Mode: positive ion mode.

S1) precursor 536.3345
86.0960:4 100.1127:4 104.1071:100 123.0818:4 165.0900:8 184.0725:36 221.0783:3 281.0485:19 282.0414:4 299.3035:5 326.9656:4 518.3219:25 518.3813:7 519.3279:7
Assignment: Losses from the precursor: H2O to 518.3219. By mass alone: 104.1071 C5H14NO+. Tentative formulas, best first: C28H46N3O7+ 0.20. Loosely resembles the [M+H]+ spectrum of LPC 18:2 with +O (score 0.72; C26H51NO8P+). tR 8.6 min.

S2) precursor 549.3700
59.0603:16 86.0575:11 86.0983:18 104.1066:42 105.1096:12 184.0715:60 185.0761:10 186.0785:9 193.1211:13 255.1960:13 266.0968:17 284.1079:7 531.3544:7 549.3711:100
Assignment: By mass alone: 104.1066 C5H14NO+, 59.0603 C2H7N2+. tR 8.6 min.

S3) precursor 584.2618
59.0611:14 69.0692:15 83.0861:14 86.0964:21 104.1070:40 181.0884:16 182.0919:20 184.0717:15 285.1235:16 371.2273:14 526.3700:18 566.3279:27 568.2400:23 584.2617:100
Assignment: By mass alone: 104.1070 C5H14NO+, 86.0964 C5H12N+, 83.0861 C6H11+, 69.0692 C5H9+, 59.0611 C2H7N2+. tR 8.7 min.

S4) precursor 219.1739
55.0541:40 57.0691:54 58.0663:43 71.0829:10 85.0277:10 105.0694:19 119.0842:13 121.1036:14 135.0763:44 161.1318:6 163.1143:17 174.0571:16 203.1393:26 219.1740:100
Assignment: Best ion formula, uncertain: C15H23O+. tR 8.7 min.

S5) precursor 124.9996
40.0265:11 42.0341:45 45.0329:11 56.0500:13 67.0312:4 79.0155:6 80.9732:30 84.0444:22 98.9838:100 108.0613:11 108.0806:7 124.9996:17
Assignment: Best ion formula, uncertain: C2H6O4P+. This scan alone may not settle the call. (p = 0.69). tR 8.7 min.
Peak assignments: 124.9996 = C2H6O4P+ (precursor); 98.9838 = H4O4P+; 80.9732 = H2O3P+; 45.0329 = C2H5O+

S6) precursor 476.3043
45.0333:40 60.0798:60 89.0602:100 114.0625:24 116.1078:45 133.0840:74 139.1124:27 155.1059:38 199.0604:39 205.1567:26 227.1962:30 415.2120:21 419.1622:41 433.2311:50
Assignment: By mass alone: 139.1124 C9H15O+, 116.1078 C6H14NO+, 89.0602 C4H9O2+, 60.0798 C3H10N+, 45.0333 C2H5O+. tR 8.8 min.

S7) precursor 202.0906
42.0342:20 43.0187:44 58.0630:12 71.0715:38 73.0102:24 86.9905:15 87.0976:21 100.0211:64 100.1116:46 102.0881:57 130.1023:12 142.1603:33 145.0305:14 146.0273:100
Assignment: Losses from the precursor: C4H8 to 146.0273. By mass alone: 100.1116 C6H14N+, 43.0187 C2H3O+, 42.0342 C2H4N+. tR 8.8 min.

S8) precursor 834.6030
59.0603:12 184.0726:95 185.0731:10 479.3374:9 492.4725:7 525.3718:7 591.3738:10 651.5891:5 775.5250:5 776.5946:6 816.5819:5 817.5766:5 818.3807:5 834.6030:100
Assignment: C48H85NO8P+; most likely C48H84NO8P as [M+H]+. No structure assigned. Class: Glycerophospholipids. (p = 0.79). tR 8.8 min.
Peak assignments: 834.6030 = C48H85NO8P+ (precursor); 817.5766 = C48H82O8P+; 776.5946 = C46H83NO6P+; 775.5250 = C45H76O8P+; 651.5891 = C41H79O5+; 525.3718 = C30H54O5P+

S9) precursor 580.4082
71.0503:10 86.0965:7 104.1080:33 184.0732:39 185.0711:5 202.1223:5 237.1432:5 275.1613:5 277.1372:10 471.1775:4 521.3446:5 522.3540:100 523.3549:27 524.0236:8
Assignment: Best ion formula, uncertain: C28H59N3O7P+. (p = 0.74). tR 8.9 min.
Peak assignments: 522.3540 = C26H53NO7P+; 202.1223 = C13H16NO+; 104.1080 = C5H14NO+; 86.0965 = C5H12N+

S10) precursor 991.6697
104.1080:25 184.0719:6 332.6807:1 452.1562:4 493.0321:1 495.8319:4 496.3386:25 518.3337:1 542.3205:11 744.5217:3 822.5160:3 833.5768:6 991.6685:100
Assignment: Likely the lipid LPC 16:0 (C24H50NO7P, [2M+H]+). This ion alone may not settle the call. (p = 0.76). tR 9.0 min.
Peak assignments: 991.6685 = C48H101N2O14P2+ (precursor); 104.1080 = C5H14NO+

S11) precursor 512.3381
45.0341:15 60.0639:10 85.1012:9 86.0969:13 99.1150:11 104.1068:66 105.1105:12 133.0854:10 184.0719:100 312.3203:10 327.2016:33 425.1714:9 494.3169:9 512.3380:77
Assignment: By mass alone: 104.1068 C5H14NO+, 86.0969 C5H12N+, 85.1012 C6H13+, 45.0341 C2H5O+. Tentative formulas, best first: C31H46NO5+ 0.45. tR 9.1 min.

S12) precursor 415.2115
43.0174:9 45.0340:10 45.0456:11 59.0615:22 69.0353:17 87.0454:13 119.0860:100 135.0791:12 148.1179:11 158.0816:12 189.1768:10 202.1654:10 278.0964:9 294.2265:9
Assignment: C24H31O6+; most likely C24H30O6 as [M+H]+. No structure assigned. (p = 0.78). tR 9.2 min.
Peak assignments: 135.0791 = C9H11O+; 119.0860 = C9H11+; 45.0340 = C2H5O+; 43.0174 = C2H3O+

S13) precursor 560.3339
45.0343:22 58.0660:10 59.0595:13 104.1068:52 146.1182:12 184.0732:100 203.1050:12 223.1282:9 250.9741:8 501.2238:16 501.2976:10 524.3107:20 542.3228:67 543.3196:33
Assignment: Likely the lipid LPC 20:4;O (C28H50NO8P, [M+H]+). (p = 0.76). tR 9.2 min.
Peak assignments: 542.3228 = C28H49NO7P+; 524.3107 = C28H47NO6P+; 501.2976 = C26H46O7P+; 203.1050 = C13H15O2+; 146.1182 = C7H16NO2+; 104.1068 = C5H14NO+; 58.0660 = C3H8N+; 45.0343 = C2H5O+

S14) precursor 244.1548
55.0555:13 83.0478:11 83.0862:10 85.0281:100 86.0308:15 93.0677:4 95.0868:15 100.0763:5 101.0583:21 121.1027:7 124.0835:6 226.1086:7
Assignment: Best ion formula, uncertain: C12H22NO4+. This scan alone may not settle the call. (p = 0.78). tR 9.3 min.
Peak assignments: 100.0763 = C5H10NO+; 85.0281 = C4H5O2+; 83.0862 = C6H11+

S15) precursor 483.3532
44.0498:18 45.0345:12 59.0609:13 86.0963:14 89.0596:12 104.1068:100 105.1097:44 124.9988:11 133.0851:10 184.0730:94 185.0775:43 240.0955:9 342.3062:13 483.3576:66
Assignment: By mass alone: 104.1068 C5H14NO+, 89.0596 C4H9O2+, 86.0963 C5H12N+, 59.0609 C2H7N2+, 45.0345 C2H5O+, 44.0498 C2H6N+. tR 9.3 min.

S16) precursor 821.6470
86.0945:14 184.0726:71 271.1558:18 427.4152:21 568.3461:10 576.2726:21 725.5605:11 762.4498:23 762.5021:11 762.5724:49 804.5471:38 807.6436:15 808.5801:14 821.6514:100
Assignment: Composition C46H91N2NaO6P+; not identified further. This scan alone may not settle the call. (p = 0.95). tR 9.3 min.
Peak assignments: 821.6514 = C46H91N2NaO6P+ (precursor); 762.5724 = C43H82NNaO6P+

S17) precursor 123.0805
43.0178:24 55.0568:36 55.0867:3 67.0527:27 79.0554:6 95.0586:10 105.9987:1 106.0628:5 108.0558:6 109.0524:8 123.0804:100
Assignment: Best ion formula, uncertain: C8H11O+. This spectrum alone may not be enough to confirm it. tR 9.4 min.

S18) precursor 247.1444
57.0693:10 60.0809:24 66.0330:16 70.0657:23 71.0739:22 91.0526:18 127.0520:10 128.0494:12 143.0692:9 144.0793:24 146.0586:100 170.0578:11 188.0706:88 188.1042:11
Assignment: Composition C14H19N2O2+; not identified further. Class: Carboxylic acids and derivatives. (p = 1.00). tR 9.5 min.
Peak assignments: 188.0706 = C11H10NO2+; 128.0494 = C9H6N+; 70.0657 = C4H8N+; 66.0330 = C4H4N+; 60.0809 = C3H10N+; 57.0693 = C4H9+

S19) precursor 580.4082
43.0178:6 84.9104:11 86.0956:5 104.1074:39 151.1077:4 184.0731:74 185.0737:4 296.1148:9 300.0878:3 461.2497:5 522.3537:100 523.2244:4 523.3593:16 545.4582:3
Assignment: Best ion formula, uncertain: C28H59N3O7P+. (p = 0.74). tR 9.5 min.
Peak assignments: 522.3537 = C26H53NO7P+; 296.1148 = C13H19N3O3P+; 151.1077 = C5H15N2O3+; 104.1074 = C5H14NO+; 86.0956 = C5H12N+; 43.0178 = C2H3O+

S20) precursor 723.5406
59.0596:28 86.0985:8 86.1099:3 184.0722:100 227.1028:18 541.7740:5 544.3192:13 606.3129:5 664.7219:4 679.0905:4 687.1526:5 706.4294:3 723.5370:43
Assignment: C41H76N2O6P+; most likely C41H75N2O6P as [M+H]+. No structure assigned. (p = 0.77). tR 9.5 min.
Peak assignments: 723.5370 = C41H76N2O6P+ (precursor); 59.0596 = C2H7N2+

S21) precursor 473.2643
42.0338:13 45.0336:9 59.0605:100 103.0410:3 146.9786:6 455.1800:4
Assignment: Composition C22H43NaO7P+; not identified further. This ion alone may not settle the call. Much of the strong signal is not assigned to this ion. tR 9.5 min.

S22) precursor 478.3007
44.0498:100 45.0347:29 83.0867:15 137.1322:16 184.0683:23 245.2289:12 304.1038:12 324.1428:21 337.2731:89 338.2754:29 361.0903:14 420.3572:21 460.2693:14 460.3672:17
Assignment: By mass alone: 137.1322 C10H17+, 44.0498 C2H6N+. tR 9.6 min.

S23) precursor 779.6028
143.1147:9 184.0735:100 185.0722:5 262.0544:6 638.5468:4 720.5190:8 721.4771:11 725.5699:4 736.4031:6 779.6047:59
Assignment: A weak lead: SM 40:5;O2, C45H83N2O6P, [M+H]+. (p = 0.51). tR 9.7 min.

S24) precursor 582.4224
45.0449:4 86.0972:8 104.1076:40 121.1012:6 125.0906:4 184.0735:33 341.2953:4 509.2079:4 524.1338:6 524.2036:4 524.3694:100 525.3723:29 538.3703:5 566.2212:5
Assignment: By mass alone: 121.1012 C9H13+, 104.1076 C5H14NO+, 86.0972 C5H12N+. tR 9.8 min.

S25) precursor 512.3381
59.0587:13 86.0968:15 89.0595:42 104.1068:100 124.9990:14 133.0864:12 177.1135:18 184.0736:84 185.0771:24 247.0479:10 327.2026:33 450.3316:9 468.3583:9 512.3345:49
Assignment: A weak lead: LPC 16:0;O, C24H50NO8P, [M+H]+. (p = 0.57). tR 9.8 min.
Peak assignments: 512.3345 = C24H51NO8P+ (precursor); 450.3316 = C23H49NO5P+; 177.1135 = C11H15NO+•; 133.0864 = C6H13O3+; 124.9990 = C2H6O4P+; 104.1068 = C5H14NO+; 89.0595 = C4H9O2+; 86.0968 = C5H12N+

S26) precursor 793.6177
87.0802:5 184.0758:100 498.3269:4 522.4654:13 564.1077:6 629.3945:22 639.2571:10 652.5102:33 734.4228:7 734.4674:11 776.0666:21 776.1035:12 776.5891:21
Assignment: Best ion formula, uncertain: C46H86N2O6P+. This scan alone may not settle the call. (p = 0.72). tR 9.8 min.
Peak assignments: 776.5891 = C46H83NO6P+; 652.5102 = C38H71NO5P+; 87.0802 = C5H11O+

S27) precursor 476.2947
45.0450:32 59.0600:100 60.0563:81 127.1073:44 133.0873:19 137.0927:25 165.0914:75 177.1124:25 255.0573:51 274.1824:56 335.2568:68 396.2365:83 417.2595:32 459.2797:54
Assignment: By mass alone: 59.0600 C2H7N2+. tR 9.9 min.

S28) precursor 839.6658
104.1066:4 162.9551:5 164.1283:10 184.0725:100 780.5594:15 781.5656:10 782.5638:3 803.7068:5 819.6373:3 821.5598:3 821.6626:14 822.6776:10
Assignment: C48H92N2O7P+; most likely C48H88NO7P as [M+NH4]+. No structure assigned. (p = 0.77). tR 10.0 min.
Peak assignments: 164.1283 = C7H18NO3+

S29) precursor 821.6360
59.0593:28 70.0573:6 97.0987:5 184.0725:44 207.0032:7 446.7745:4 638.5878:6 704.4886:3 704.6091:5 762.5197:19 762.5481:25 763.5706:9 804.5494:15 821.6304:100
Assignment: A weak lead: PC 36:1;O, C44H86NO9P, [M+NH4]+. (p = 0.51). tR 10.0 min.
Peak assignments: 821.6304 = C44H90N2O9P+ (precursor); 638.5878 = C43H76NO2+; 59.0593 = C2H7N2+

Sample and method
Source: Homo sapiens
Instrument: 6545 Q-TOF LC/MS
Dose: 10 uL injection
Title: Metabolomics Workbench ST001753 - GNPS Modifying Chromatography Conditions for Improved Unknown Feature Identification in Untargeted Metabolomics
Tags: GNPS
